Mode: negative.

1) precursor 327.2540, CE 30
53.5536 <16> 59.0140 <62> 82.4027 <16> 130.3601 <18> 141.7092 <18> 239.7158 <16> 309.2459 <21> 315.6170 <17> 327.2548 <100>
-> Ion formula C19H35O4-; adduct and structure open. The spectrum may be mixed. Observed at 856 s.

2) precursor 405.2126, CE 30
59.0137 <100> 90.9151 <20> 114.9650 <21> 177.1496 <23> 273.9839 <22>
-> Ion formula probably C19H33O9-. A better scan would help confirm this. The spectrum may be mixed. Observed at 856 s.
Peak assignments: 59.0137 C2H3O2-; 177.1496 C9H21O3-

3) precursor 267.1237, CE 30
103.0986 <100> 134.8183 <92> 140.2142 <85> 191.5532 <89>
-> Ion formula probably C14H19O5-. Another ion of the same compound would help confirm this. The spectrum may be mixed. Observed at 856 s.

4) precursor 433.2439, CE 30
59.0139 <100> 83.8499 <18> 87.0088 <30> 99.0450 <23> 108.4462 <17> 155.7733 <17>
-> Ion formula probably C21H37O9-. A better scan would help confirm this. The spectrum may be mixed. Observed at 856 s.
Peak assignments: 59.0139 C2H3O2-; 87.0088 C3H3O3-; 99.0450 C5H7O2-

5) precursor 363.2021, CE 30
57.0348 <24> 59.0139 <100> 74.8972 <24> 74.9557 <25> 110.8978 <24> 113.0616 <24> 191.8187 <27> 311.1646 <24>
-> Ion formula probably C17H31O8-. The spectrum may be mixed. Observed at 856 s.
Peak assignments: 57.0348 C3H5O-; 59.0139 C2H3O2-; 113.0616 C6H9O2-

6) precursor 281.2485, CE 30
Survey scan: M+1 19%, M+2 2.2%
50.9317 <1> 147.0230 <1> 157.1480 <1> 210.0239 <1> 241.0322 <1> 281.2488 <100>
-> Ion formula C18H33O2-; adduct and structure open. May be an in-source fragment. Observed at 857 s.

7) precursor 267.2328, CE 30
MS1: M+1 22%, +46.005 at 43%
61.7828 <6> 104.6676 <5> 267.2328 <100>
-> Ion formula C17H31O2-; adduct and structure open. May be an in-source fragment. Observed at 857 s.

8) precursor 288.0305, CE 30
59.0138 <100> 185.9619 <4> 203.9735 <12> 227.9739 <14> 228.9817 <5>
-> Candidate ion formulas, none certain: C11H12Cl2N3O2- 0.10. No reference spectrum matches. The spectrum may be mixed. Observed at 857 s.

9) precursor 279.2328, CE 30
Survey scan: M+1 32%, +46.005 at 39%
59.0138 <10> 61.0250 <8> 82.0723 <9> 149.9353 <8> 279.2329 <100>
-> Ion formula C18H31O2-; adduct and structure open. Another ion of the same compound would help confirm this. Observed at 857 s.

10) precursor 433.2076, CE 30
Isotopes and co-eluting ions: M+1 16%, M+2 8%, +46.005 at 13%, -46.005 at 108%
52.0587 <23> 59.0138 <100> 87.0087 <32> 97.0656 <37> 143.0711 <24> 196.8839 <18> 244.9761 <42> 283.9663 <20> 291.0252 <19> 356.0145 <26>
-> Ion formula probably C20H33O10-. A better scan would help confirm this. Observed at 857 s.
Peak assignments: 59.0138 C2H3O2-; 87.0087 C3H3O3-; 97.0656 C6H9O-; 143.0711 C7H11O3-

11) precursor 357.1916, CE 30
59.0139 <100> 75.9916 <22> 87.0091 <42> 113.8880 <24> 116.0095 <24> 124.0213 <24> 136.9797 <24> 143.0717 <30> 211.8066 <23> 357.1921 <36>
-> Ion formula probably C18H29O7-. The spectrum may be mixed. Observed at 857 s.
Peak assignments: 59.0139 C2H3O2-; 87.0091 C3H3O3-; 143.0717 C7H11O3-; 357.1921 C18H29O7- precursor

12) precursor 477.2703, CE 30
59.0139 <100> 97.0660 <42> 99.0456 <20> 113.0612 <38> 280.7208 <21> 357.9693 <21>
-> Ion formula probably C23H41O10-. Another ion of the same compound would help confirm this. The spectrum may be mixed. Observed at 858 s.
Peak assignments: 59.0139 C2H3O2-; 97.0660 C6H9O-; 99.0456 C5H7O2-; 113.0612 C6H9O2-

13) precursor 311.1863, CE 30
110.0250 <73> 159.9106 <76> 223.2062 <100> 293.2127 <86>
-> Ion formula probably C17H27O5-. The spectrum may be mixed. Observed at 858 s.

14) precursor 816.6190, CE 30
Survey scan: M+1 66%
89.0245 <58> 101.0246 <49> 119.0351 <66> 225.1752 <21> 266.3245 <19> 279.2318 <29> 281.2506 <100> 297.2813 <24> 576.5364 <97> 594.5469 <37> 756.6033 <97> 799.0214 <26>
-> Ion formula C45H86NO11-; adduct and structure open. Observed at 858 s.

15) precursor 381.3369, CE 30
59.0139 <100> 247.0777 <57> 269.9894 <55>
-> Ion formula probably C24H45O3-. A better scan would help confirm this. The spectrum may be mixed. Observed at 858 s.

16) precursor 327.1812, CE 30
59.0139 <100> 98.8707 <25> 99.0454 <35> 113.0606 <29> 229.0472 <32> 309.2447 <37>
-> Ion formula probably C17H27O6-. The spectrum may be mixed. Observed at 858 s.
Peak assignments: 59.0139 C2H3O2-; 99.0454 C5H7O2-; 113.0606 C6H9O2-

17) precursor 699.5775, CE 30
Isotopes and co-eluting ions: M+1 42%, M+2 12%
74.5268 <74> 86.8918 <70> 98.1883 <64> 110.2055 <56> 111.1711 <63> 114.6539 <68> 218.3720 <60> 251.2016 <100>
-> Ion formula probably C41H79O8-. Another ion of the same compound would help confirm this. Some main peaks are unassigned, so the spectrum may be mixed. Observed at 858 s.

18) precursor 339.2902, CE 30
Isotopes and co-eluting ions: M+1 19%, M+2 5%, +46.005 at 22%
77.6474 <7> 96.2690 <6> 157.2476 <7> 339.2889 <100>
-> Ion formula C21H39O3-; adduct and structure open. A better scan would help confirm this. Observed at 859 s.

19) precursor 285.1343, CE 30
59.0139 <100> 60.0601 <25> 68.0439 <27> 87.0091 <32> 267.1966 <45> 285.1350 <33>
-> Ion formula probably C14H21O6-. The spectrum may be mixed. Observed at 859 s.
Peak assignments: 59.0139 C2H3O2-; 87.0091 C3H3O3- (loss of C11H18O3); 285.1350 C14H21O6- precursor

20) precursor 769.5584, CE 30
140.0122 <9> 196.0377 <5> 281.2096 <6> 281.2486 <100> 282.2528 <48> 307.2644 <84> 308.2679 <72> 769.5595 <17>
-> Probably PE 38:3, C43H80NO8P, as [M-H]-. What was isolated is the M+1 isotope of that ion. Observed at 859 s.

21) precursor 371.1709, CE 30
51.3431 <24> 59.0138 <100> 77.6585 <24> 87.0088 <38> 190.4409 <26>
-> Ion formula C18H27O8-; adduct and structure open. The spectrum may be mixed. Observed at 859 s.
Peak assignments: 59.0138 C2H3O2-; 87.0088 C3H3O3-

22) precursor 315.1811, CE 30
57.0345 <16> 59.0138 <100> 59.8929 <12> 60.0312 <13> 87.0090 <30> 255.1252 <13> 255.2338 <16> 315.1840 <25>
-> Ion formula probably C16H27O6-. The spectrum may be mixed. Observed at 859 s.
Peak assignments: 57.0345 C3H5O-; 59.0138 C2H3O2-; 87.0090 C3H3O3-; 315.1840 C16H27O6- precursor

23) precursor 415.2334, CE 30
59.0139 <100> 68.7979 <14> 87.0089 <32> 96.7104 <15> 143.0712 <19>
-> Ion formula C21H35O8-; adduct and structure open. The spectrum may be mixed. Observed at 859 s.
Peak assignments: 59.0139 C2H3O2-; 87.0089 C3H3O3-; 143.0712 C7H11O3-

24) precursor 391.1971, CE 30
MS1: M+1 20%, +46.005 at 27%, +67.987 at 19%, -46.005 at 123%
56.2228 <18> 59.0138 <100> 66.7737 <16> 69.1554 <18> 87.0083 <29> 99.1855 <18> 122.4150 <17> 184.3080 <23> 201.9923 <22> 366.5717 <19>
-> Ion formula probably C18H31O9-. Observed at 859 s.

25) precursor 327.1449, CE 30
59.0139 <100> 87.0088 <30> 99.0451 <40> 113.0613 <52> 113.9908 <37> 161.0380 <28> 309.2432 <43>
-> Ion formula probably C16H23O7-. A better scan would help confirm this. The spectrum may be mixed. Observed at 859 s.
Peak assignments: 59.0139 C2H3O2-; 87.0088 C3H3O3-; 99.0451 C5H7O2-; 113.0613 C6H9O2-

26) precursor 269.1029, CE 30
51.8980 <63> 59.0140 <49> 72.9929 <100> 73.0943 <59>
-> Ion formula probably C13H17O6-. The spectrum may be mixed. Observed at 859 s.
Peak assignments: 59.0140 C2H3O2-; 72.9929 C2HO3- (loss of C11H16O3)

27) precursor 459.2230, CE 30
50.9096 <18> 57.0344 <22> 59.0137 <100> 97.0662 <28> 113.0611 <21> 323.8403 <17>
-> Ion formula probably C22H35O10-. Another ion of the same compound would help confirm this. The spectrum may be mixed. Observed at 859 s.
Peak assignments: 57.0344 C3H5O-; 59.0137 C2H3O2-; 97.0662 C6H9O-; 113.0611 C6H9O2-

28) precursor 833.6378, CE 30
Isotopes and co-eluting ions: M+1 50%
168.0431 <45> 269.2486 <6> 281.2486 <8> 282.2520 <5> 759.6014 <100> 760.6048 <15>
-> Probably SM 38:1;O3, C43H87N2O7P, as [M+CH3COO]-. Observed at 860 s.
Peak assignments: 168.0431 C4H11NO4P-; 269.2486 C17H33O2-; 281.2486 C18H33O2-; 759.6014 C42H84N2O7P- (loss of C3H6O2)

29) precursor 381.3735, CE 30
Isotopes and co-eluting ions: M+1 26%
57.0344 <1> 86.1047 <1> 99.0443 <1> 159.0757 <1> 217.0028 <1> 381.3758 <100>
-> Ion formula probably C25H49O2-. A better scan would help confirm this. Observed at 860 s.

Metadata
Organism: Caenorhabditis elegans
Mass spectrometer: Thermo Orbitrap ID-X Tribrid
Genotype: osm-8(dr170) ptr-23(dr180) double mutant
Method: negative mode lipidomics, C18
Time: day 1 adult
Medium: NGM plates with OP50, 51 mM NaCl
Material: whole worms (day 1 adults)
This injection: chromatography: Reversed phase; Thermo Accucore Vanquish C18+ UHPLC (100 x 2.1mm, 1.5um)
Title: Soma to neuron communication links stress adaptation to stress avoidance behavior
